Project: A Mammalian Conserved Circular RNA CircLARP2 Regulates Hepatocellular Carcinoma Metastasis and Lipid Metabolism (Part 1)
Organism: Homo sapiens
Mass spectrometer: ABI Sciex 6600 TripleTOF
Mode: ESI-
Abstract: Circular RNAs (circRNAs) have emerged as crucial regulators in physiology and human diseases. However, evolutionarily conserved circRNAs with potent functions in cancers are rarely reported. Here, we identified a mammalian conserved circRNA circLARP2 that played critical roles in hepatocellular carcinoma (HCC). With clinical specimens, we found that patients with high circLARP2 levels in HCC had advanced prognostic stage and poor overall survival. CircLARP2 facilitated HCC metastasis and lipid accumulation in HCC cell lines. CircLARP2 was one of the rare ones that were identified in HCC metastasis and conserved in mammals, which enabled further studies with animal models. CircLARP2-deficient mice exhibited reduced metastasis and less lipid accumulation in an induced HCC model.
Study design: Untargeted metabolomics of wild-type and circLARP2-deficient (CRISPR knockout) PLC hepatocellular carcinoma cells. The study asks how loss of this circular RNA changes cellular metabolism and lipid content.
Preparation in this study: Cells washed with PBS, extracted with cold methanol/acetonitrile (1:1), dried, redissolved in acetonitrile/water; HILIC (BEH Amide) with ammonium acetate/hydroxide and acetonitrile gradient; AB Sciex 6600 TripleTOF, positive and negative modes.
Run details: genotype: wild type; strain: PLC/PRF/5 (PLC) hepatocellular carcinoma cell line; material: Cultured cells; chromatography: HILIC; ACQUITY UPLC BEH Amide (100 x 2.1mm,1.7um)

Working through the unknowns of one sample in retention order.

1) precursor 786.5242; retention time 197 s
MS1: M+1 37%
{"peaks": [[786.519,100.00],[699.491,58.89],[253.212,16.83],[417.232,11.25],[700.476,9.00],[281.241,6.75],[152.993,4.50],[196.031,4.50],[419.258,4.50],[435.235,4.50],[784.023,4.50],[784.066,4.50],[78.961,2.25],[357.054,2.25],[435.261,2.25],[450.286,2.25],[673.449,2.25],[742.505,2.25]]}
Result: Formula: undetermined. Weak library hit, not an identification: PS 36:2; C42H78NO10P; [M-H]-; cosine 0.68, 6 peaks. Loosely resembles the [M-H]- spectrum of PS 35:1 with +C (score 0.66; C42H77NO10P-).

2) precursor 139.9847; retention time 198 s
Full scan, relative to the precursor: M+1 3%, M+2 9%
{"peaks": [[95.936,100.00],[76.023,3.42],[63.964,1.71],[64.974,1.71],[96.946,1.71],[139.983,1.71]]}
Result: Ion formula C2H6NO2S2-; adduct and structure open. A better scan would help confirm this. Much of the strong signal is not assigned to this ion.

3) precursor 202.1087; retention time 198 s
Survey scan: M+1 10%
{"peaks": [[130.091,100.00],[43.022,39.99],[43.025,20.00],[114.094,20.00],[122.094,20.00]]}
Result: Ion formula C9H16NO4-; adduct and structure open. A better scan would help confirm this. Much of the strong signal is not assigned to this ion.

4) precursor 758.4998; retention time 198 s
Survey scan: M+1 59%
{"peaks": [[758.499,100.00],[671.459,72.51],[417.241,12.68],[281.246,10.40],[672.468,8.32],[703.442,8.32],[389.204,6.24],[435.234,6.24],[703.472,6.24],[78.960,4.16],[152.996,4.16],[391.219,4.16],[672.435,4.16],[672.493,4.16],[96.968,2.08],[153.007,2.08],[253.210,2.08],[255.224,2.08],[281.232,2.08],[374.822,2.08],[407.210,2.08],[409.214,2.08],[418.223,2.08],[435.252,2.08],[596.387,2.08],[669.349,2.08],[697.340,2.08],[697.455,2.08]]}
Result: Best ion formula, uncertain: C40H73NO10P-.

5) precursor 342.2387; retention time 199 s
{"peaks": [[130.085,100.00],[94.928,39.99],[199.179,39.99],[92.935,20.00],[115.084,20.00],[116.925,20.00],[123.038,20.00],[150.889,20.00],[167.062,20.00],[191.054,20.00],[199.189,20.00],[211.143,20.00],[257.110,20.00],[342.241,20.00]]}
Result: Ion formula C17H32N3O4-; adduct and structure open. A better scan would help confirm this.

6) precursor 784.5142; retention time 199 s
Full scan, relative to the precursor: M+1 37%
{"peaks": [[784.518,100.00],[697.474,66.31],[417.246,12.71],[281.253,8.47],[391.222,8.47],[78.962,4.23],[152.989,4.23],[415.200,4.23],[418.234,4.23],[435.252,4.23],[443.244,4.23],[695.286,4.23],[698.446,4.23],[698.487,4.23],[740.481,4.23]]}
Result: Ion formula C42H75NO10P-; adduct and structure open.

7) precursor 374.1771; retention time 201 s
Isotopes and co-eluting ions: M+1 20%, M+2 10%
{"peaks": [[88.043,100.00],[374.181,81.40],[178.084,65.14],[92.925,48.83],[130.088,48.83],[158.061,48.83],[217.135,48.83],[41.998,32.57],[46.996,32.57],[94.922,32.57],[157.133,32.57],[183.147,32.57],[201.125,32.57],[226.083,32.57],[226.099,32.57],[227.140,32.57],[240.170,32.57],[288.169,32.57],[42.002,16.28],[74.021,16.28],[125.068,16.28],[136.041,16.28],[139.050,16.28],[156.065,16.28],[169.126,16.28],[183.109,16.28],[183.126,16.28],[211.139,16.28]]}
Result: Formula: undetermined. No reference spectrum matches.

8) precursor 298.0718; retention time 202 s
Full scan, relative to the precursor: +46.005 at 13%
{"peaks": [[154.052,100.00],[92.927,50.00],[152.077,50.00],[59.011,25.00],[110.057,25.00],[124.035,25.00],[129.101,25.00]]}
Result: Best ion formula, uncertain: C16H12NO5-. This ion alone may not settle the call. Much of the strong signal is not assigned to this ion.

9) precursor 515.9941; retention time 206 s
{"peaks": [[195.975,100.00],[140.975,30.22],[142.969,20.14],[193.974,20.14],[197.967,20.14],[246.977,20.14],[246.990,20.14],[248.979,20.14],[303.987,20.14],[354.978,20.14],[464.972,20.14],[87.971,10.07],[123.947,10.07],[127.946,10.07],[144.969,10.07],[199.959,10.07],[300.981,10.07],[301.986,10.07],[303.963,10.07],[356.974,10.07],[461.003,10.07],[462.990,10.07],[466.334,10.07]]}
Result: Reads as inorganic or metal-containing ion. Estimated probability 0.65. The spectrum may be mixed.

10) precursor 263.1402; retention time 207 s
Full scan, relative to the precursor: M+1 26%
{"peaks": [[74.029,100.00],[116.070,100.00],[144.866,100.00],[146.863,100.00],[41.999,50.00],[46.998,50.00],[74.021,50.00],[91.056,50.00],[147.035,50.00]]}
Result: Ion formula C14H19N2O3-; adduct and structure open. A better scan would help confirm this. Much of the strong signal is not assigned to this ion.

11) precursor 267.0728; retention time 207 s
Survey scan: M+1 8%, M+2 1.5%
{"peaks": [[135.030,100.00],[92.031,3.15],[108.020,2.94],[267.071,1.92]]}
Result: Tentatively Inosine, O=c1nc[nH]c2c1ncn2C1OC(CO)C(O)C1O or a related isomer (C10H12N4O5, [M-H]-). Estimated probability 0.52.
Structure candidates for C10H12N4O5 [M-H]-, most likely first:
  Inosine, O=c1nc[nH]c2c1ncn2C1OC(CO)C(O)C1O: 0.36
  Allopurinol riboside, OCC1OC(n2ncc3c(O)ncnc32)C(O)C1O: 0.09
  not listed: 0.55

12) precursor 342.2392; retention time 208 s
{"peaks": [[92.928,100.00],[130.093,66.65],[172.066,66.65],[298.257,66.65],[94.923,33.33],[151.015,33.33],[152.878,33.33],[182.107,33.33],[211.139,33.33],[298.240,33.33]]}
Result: Ion formula C17H32N3O4-; adduct and structure open. A better scan would help confirm this. Much of the strong signal is not assigned to this ion. The spectrum may be mixed.

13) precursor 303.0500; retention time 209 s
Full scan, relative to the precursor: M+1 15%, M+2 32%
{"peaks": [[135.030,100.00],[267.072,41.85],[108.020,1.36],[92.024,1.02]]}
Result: [M+Cl]- of C10H12N4O5, probably Inosine, O=c1nc[nH]c2c1ncn2C1OC(CO)C(O)C1O. Estimated probability 0.78.
Annotated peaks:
  267.072 C10H11N4O5-
Structure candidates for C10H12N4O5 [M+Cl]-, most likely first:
  Inosine, O=c1nc[nH]c2c1ncn2C1OC(CO)C(O)C1O: 0.78
  not listed: 0.22

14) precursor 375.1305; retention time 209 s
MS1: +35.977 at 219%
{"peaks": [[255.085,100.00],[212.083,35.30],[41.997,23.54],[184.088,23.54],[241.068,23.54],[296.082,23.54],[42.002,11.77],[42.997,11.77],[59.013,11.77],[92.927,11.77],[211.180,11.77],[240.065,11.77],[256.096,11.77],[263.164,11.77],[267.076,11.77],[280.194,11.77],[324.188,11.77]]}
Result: Likely Riboflavin, Cc1cc2nc3c(=O)[nH]c(=O)nc-3n(CC(O)C(O)C(O)CO)c2cc1C or a close isomer (C17H20N4O6, [M-H]-). Estimated probability 0.88.
Annotated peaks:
  59.013 C2H3O2-
  184.088 C11H10N3-
  212.083 C12H10N3O-
  240.065 C14H10NO3-
  267.076 C15H11N2O3-
Structure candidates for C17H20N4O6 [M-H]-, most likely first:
  Riboflavin, Cc1cc2nc3c(=O)[nH]c(=O)nc-3n(CC(O)C(O)C(O)CO)c2cc1C: 0.46
  Cc1ccc2nc3c(=O)[nH]c(=O)nc-3n(CC(O)C(O)C(O)CO)c2c1C: 0.06
  Cc1cc2nc3[nH]c(=O)n(CC(O)C(O)C(O)CO)c(=O)c3nc2cc1C: 0.04
  Cc1ccc2c(nc3c(=O)[nH]c(=O)nc-3n2CC(O)C(O)C(O)CO)c1C: 0.03
  not listed: 0.41

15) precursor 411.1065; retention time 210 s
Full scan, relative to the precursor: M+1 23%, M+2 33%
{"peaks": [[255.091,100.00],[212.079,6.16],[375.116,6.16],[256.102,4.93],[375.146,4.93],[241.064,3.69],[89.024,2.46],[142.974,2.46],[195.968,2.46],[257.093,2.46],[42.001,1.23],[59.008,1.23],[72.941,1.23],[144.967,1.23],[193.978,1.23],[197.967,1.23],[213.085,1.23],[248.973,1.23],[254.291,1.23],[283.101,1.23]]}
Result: [M+Cl]- of C17H20N4O6, probably Riboflavin, Cc1cc2nc3c(=O)[nH]c(=O)nc-3n(CC(O)C(O)C(O)CO)c2cc1C. Likely class: Pteridines and derivatives. Estimated probability 0.71.
Annotated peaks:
  255.091 C12H16ClN2O2-
Structure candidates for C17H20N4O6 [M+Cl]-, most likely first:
  Riboflavin, Cc1cc2nc3c(=O)[nH]c(=O)nc-3n(CC(O)C(O)C(O)CO)c2cc1C: 0.71
  Cc1cc2nc(-c3nnco3)c(=O)n(CC(O)C(O)C(O)CO)c2cc1C: 0.07
  Cc1cc(CC(O)C(O)C(O)CO)c2nc3[nH]c(=O)[nH]c(=O)c3nc2c1C: 0.05
  Cc1cc2nc3[nH]c(=O)n(CC(O)C(O)C(O)CO)c(=O)c3nc2cc1C: 0.05
  Cc1cccc2c1nc1c(=O)n(C)c(=O)nc-1n2CC(O)C(O)C(O)CO: 0.04
  not listed: 0.08

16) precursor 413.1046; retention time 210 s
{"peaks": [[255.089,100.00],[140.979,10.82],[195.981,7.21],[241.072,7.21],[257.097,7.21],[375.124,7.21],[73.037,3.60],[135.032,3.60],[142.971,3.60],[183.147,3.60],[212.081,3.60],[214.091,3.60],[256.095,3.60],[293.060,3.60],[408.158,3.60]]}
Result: [M+Cl]- of C17H20N4O6; best candidate, uncertain: Riboflavin, Cc1cc2nc3c(=O)[nH]c(=O)nc-3n(CC(O)C(O)C(O)CO)c2cc1C. What was isolated is the M+2 isotope of that ion. Estimated probability 0.59.

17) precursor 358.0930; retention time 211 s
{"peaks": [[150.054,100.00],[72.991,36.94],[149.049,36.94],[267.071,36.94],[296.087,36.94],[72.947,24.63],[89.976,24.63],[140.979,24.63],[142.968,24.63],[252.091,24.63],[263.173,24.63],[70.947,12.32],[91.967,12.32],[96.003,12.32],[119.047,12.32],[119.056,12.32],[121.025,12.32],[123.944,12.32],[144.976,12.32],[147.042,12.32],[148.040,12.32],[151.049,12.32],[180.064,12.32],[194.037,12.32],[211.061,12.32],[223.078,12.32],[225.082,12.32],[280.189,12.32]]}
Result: Best ion formula, uncertain: C18H16NO7-. A better scan would help confirm this. Much of the strong signal is not assigned to this ion.

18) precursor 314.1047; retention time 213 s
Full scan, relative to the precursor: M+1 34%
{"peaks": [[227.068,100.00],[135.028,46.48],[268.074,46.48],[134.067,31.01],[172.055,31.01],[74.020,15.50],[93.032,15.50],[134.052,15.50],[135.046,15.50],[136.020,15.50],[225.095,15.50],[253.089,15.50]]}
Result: Best ion formula, uncertain: C17H16NO5-. A better scan would help confirm this. Much of the strong signal is not assigned to this ion.

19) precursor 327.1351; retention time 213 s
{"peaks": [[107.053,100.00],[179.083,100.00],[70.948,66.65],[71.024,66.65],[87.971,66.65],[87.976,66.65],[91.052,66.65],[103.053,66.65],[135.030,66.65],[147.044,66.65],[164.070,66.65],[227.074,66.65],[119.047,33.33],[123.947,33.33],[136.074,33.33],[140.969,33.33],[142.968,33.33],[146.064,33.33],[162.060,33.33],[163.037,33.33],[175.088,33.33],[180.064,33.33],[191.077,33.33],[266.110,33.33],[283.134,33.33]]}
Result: Best ion formula, uncertain: C18H19N2O4-. Much of the strong signal is not assigned to this ion.
